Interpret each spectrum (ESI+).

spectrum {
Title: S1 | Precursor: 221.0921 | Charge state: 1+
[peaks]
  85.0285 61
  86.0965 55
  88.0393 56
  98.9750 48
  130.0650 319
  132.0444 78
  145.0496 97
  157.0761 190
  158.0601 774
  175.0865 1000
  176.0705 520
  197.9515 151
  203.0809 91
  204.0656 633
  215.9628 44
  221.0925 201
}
Tentatively Oxindolylalanine, NC(CC1C(=O)Nc2ccccc21)C(=O)O (C11H12N2O3, [M+H]+). Elutes at 24 s.
Candidates for C11H12N2O3 [M+H]+, with the chance of each: Oxindolylalanine, NC(CC1C(=O)Nc2ccccc21)C(=O)O (0.55); not listed (0.45)
Annotated peaks: 221.0925 precursor; 204.0656 C11H10NO3+; 203.0809 C11H11N2O2+; 176.0705 C10H10NO2+; 175.0865 C10H11N2O+; 158.0601 C10H8NO+; 157.0761 C10H9N2+; 132.0444 C8H6NO+; 130.0650 C9H8N+; 88.0393 C3H6NO2+; 85.0285 C4H5O2+

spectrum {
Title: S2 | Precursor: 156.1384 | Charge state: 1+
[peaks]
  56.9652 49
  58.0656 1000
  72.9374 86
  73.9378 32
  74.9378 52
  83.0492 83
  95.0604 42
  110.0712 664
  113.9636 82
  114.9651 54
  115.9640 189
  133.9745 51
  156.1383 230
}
[M+H]+ of C9H17NO, probably Triacetonamine, CC1(C)CC(=O)CC(C)(C)N1. Elutes at 24 s.
Candidates for C9H17NO [M+H]+, with the chance of each: Triacetonamine, CC1(C)CC(=O)CC(C)(C)N1 (0.77); not listed (0.23)
Annotated peaks: 156.1383 precursor; 83.0492 C5H7O+; 58.0656 C3H8N+

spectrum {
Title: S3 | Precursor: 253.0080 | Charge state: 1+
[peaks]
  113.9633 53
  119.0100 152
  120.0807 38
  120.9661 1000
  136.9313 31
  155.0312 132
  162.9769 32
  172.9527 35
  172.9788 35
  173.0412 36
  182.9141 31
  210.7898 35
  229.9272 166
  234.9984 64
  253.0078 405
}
Ion formula C5H11NaO8P+; adduct and structure open. This scan alone may not settle the call. Some main peaks are unassigned, so the spectrum may be mixed. Elutes at 24 s.

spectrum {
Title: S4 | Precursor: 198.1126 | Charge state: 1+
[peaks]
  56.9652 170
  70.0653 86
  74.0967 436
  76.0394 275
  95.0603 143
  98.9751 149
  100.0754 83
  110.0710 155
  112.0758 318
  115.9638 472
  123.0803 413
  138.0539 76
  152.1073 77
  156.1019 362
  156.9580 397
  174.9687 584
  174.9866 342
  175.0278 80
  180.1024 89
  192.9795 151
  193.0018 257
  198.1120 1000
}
Best ion formula, uncertain: C10H16NO3+. Elutes at 25 s.

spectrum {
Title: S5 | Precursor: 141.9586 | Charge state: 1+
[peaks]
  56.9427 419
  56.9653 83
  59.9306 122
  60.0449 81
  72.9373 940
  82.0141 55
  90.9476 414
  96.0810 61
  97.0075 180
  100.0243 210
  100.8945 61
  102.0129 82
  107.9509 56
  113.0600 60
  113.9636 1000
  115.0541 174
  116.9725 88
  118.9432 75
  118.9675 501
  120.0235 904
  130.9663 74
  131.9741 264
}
Likely inorganic or metal-containing ion. Elutes at 25 s.

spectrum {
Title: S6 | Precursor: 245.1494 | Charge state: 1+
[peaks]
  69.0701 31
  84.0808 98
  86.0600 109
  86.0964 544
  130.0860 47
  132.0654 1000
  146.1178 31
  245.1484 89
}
Tentatively CC(C)CC(N)C(=O)N1CC(O)CC1C(=O)O or a related isomer (C11H20N2O4, [M+H]+). Class: Carboxylic acids and derivatives. Elutes at 25 s.
Candidates for C11H20N2O4 [M+H]+, with the chance of each: CC(C)CC(N)C(=O)N1CC(O)CC1C(=O)O (0.70); isoleucyl-hydroxyproline, CCC(C)C(N)C(=O)N1CC(O)CC1C(=O)O (0.13); not listed (0.17)
Annotated peaks: 245.1484 precursor; 132.0654 C5H10NO3+; 130.0860 C6H12NO2+; 86.0964 C5H12N+; 86.0600 C4H8NO+; 84.0808 C5H10N+

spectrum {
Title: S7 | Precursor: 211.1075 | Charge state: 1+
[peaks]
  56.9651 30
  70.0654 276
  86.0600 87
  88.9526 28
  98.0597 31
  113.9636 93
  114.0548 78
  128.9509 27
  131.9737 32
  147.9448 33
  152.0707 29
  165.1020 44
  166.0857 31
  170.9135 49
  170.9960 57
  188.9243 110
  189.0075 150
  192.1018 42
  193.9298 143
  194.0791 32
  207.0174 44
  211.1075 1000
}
Best ion formula, uncertain: C10H15N2O3+. Elutes at 26 s.

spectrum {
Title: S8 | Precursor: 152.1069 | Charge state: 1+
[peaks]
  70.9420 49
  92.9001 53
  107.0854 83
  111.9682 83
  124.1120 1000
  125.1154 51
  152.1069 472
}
C9H14NO+; most likely C9H13NO as [M+H]+. No structure assigned. Elutes at 26 s.
Annotated peaks: 152.1069 precursor; 124.1120 C8H14N+; 107.0854 C8H11+

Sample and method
Organism: Mus musculus
Instrument: Q Exactive
This injection: material: serum; extract: methanol-water (4:1); treatment: control (no sleep deprivation); strain: C57BL/6N; health: healthy; method: C18 reverse phase, positive mode, Q Exactive
Dataset: ONR Primary - plasma
Keywords: sleep, GNPS, plasma, metabolomics
